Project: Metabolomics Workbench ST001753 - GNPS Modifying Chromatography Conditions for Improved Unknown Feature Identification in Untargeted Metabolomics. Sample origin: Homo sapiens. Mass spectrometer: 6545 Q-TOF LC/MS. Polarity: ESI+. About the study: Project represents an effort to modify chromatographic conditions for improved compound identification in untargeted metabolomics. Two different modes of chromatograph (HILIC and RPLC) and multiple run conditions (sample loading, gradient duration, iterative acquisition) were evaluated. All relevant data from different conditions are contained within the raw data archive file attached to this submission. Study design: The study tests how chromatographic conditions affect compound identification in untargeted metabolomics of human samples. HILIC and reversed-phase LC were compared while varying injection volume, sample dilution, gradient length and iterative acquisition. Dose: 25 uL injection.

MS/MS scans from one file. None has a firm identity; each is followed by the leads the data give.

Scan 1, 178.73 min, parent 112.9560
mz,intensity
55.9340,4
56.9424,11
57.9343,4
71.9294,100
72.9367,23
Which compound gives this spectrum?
Reads as inorganic or metal-containing ion.

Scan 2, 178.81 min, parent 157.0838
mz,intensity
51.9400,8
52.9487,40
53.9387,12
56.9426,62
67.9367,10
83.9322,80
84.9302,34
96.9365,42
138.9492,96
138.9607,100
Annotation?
Reads as inorganic or metal-containing ion. A better scan would help confirm this.

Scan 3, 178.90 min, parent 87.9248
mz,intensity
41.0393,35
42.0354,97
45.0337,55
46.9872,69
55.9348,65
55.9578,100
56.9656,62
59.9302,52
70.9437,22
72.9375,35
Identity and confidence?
Reads as inorganic or metal-containing ion.
